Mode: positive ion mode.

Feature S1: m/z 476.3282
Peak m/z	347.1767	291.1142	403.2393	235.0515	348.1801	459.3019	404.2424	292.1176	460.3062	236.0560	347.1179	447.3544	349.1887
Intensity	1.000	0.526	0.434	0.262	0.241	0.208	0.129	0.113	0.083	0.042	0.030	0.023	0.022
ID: Tentatively bis(2,4-ditert-butylphenyl) hydrogen phosphite, CC(C)(C)c1ccc(OP(O)Oc2ccc(C(C)(C)C)cc2C(C)(C)C)c(C(C)(C)C)c1 (C28H43O3P, [M+NH4]+). Likely class: Benzene and substituted derivatives. RT = 6.1 min.
Chance of each structure for C28H43O3P [M+NH4]+: 0.59 bis(2,4-ditert-butylphenyl) hydrogen phosphite, CC(C)(C)c1ccc(OP(O)Oc2ccc(C(C)(C)C)cc2C(C)(C)C)c(C(C)(C)C)c1; 0.41 something else
Annotated peaks: m/z 459.3019 C28H44O3P+ (NH3 lost); m/z 403.2393 C24H36O3P+ (C4H11N lost); m/z 347.1767 C20H28O3P+; m/z 291.1142 C16H20O3P+; m/z 235.0515 C12H12O3P+

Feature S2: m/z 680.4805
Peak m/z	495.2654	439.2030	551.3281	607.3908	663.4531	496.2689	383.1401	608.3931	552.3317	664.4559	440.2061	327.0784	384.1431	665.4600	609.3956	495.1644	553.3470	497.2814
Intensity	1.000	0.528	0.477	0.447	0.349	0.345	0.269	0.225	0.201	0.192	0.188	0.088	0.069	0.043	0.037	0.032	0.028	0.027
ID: [M+NH4]+ of C42H63O4P, probably Tris(2,4-di-tert-butylphenyl)phosphate, CC(C)(C)c1ccc(OP(=O)(Oc2ccc(C(C)(C)C)cc2C(C)(C)C)Oc2ccc(C(C)(C)C)cc2C(C)(C)C)c(C(C)(C)C)c1. Likely class: Organic phosphoric acids and derivatives. RT = 6.1 min.
Chance of each structure for C42H63O4P [M+NH4]+: 0.86 Tris(2,4-di-tert-butylphenyl)phosphate, CC(C)(C)c1ccc(OP(=O)(Oc2ccc(C(C)(C)C)cc2C(C)(C)C)Oc2ccc(C(C)(C)C)cc2C(C)(C)C)c(C(C)(C)C)c1; 0.14 something else
Annotated peaks: m/z 663.4531 C42H64O4P+ (NH3 lost); m/z 607.3908 C38H56O4P+ (C4H11N lost); m/z 551.3281 C34H48O4P+; m/z 495.2654 C30H40O4P+; m/z 439.2030 C26H32O4P+; m/z 383.1401 C22H24O4P+; m/z 327.0784 C18H16O4P+

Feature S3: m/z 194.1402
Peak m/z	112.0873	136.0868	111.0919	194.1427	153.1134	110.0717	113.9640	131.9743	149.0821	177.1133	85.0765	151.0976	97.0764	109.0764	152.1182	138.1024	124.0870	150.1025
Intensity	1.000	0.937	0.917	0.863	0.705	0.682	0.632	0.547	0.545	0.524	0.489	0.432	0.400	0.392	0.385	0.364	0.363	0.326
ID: Precursor loses NH3 to 177.1133, C2H7N to 149.0821. Tentative formulas, best first: C9H16N5+ 0.89. The first would be C9H15N5 as [M+H]+. If C9H16N5+: fragment formulas: 153.1134 C7H13N4+, 152.1182 C8H14N3+, 151.0976 C7H11N4+, 150.1025 C8H12N3+, 149.0821 C7H9N4+, 138.1024 C7H12N3+, 136.0868 C7H10N3+, 124.0870 C6H10N3+, 112.0873 C5H10N3+, 111.0919 C6H11N2+, 110.0717 C5H8N3+, 109.0764 C6H9N2+, 97.0764 C5H9N2+, 85.0765 C4H9N2+. RT = 6.1 min

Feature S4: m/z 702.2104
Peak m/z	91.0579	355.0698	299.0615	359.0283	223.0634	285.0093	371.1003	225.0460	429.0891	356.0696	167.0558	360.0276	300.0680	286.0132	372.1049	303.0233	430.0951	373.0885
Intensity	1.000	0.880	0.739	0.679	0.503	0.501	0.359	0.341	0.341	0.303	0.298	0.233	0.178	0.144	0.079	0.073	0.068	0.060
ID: Likely siloxane background ion. RT = 6.1 min

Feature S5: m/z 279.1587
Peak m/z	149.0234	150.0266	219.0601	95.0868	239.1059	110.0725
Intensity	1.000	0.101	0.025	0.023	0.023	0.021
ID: C16H23O4+; most likely C16H22O4 as [M+H]+. No structure assigned. RT = 6.2 min.
Chance of each structure for C16H22O4 [M+H]+: 0.30 Dibutyl phthalate, CCCCOC(=O)c1ccccc1C(=O)OCCCC; 0.06 Diisobutyl phthalate, CC(C)COC(=O)c1ccccc1C(=O)OCC(C)C; 0.04 di-sec-butyl phthalate, CCC(C)OC(=O)c1ccccc1C(=O)OC(C)CC; 0.60 something else
Annotated peaks: m/z 149.0234 C8H5O3+

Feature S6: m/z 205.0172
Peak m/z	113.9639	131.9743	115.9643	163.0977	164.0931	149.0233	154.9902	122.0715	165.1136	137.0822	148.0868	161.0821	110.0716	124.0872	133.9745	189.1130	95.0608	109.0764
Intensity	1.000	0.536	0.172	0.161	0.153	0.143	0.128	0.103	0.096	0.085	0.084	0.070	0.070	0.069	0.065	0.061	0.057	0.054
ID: Reads as iron adduct ion (FeC7H9N4+). RT = 6.2 min

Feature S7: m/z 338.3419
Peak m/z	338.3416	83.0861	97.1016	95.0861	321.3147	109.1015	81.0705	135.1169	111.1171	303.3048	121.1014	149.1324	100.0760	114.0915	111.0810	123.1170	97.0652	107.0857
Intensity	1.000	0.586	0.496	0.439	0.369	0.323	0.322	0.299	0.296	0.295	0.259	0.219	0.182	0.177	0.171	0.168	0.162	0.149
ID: C22H44NO+; most likely C22H43NO as [M+H]+. No structure assigned. Likely class: Fatty Acyls. RT = 6.2 min.
Annotated peaks: m/z 338.3416 C22H44NO+ (precursor); m/z 321.3147 C22H41O+ (NH3 lost); m/z 303.3048 C22H39+ (H2O + NH3 lost); m/z 149.1324 C11H17+; m/z 135.1169 C10H15+; m/z 123.1170 C9H15+; m/z 121.1014 C9H13+; m/z 114.0915 C6H12NO+; m/z 111.1171 C8H15+; m/z 111.0810 C7H11O+; m/z 109.1015 C8H13+; m/z 107.0857 C8H11+; m/z 100.0760 C5H10NO+; m/z 97.1016 C7H13+; m/z 97.0652 C6H9O+; m/z 95.0861 C7H11+; m/z 83.0861 C6H11+; m/z 81.0705 C6H9+

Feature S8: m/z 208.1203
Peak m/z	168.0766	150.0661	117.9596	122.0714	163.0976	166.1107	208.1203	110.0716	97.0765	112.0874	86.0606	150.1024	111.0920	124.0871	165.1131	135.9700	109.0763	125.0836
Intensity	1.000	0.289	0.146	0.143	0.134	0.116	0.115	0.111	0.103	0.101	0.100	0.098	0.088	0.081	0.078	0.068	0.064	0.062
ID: Tentative composition C9H14N5O+. Another ion of the same compound would help confirm this. RT = 6.2 min

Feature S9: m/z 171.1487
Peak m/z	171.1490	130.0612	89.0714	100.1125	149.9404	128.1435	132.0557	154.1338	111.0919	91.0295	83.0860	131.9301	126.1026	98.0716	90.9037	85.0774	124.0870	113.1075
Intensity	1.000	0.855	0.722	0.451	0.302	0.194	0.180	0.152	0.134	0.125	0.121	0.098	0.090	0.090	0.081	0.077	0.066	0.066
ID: Tentative composition C9H19N2O+. RT = 6.2 min

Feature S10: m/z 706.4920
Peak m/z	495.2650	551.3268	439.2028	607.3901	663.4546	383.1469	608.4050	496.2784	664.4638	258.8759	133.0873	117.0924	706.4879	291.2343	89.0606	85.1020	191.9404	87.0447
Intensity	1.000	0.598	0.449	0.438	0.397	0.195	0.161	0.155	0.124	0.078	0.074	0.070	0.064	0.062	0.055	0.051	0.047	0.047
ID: Small ions: 89.0606 C4H9O2+, 85.1020 C6H13+. RT = 6.2 min

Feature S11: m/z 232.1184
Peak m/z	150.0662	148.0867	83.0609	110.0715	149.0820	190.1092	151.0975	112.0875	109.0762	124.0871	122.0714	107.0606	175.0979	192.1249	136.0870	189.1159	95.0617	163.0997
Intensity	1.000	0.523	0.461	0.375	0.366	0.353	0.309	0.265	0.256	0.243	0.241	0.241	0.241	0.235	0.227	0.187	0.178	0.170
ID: Precursor loses C2H2O to 190.1092. Tentative formulas, best first: C11H14N5O+ 0.54. The first would be C11H13N5O as [M+H]+. If C11H14N5O+: assigned ions: 190.1092 C9H12N5+, 175.0979 C9H11N4+, 151.0975 C7H11N4+, 150.0662 C7H8N3O+, 149.0820 C7H9N4+, 148.0867 C8H10N3+, 136.0870 C7H10N3+, 124.0871 C6H10N3+, 122.0714 C6H8N3+, 112.0875 C5H10N3+, 110.0715 C5H8N3+, 109.0762 C6H9N2+, 107.0606 C6H7N2+, 83.0609 C4H7N2+. RT = 6.3 min

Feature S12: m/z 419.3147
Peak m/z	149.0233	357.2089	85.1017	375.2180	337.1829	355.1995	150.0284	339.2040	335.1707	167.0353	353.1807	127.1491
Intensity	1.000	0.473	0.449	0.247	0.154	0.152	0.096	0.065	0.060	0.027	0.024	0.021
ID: Tentatively Diisononyl phthalate, CC(C)CCCCCCOC(=O)c1ccccc1C(=O)OCCCCCCC(C)C or a related isomer (C26H42O4, [M+H]+). Likely class: Benzene and substituted derivatives. RT = 6.3 min.
Chance of each structure for C26H42O4 [M+H]+: 0.56 Diisononyl phthalate, CC(C)CCCCCCOC(=O)c1ccccc1C(=O)OCCCCCCC(C)C; 0.04 Dinonyl phthalate, CCCCCCCCCOC(=O)c1ccccc1C(=O)OCCCCCCCCC; 0.40 something else
Annotated peaks: m/z 149.0233 C8H5O3+; m/z 85.1017 C6H13+

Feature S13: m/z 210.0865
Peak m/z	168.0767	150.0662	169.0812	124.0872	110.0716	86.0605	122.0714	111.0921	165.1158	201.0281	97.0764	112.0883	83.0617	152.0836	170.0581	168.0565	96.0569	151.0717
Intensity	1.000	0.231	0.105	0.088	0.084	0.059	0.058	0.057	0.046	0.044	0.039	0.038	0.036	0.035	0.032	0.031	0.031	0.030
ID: Tentative composition C9H12N3O3+. RT = 6.3 min.
Annotated peaks: m/z 168.0767 C7H10N3O2+ (C2H2O lost); m/z 150.0662 C7H8N3O+ (C2H4O2 lost); m/z 124.0872 C6H10N3+ (C3H2O3 lost); m/z 122.0714 C6H8N3+ (C3H4O3 lost); m/z 111.0921 C6H11N2+ (C3HNO3 lost); m/z 110.0716 C5H8N3+; m/z 86.0605 C4H8NO+

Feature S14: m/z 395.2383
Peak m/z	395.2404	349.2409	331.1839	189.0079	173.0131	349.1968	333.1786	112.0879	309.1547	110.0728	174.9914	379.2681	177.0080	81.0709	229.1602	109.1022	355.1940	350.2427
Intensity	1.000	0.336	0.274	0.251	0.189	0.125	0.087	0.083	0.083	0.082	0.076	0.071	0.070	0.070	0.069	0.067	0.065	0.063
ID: Precursor loses C2H6O to 349.1968. Small ions: 109.1022 C8H13+. RT = 6.3 min

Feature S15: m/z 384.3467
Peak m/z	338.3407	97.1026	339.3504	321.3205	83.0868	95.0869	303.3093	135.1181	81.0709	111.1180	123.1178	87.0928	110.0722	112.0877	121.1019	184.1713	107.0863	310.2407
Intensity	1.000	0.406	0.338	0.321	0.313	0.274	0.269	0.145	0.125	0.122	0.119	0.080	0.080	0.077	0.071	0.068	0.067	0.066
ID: Composition C23H46NO3+; not identified further. A better scan would help confirm this. RT = 6.3 min

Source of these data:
Organism or sample type: Homo sapiens
Instrument: Q Exactive
Preparation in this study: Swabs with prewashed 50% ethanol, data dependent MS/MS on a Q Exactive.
Material: skin or object surface swab
Extract: 50% ethanol swab
Dataset: MS Group 4 Person 4.1 through 4.4
Accession: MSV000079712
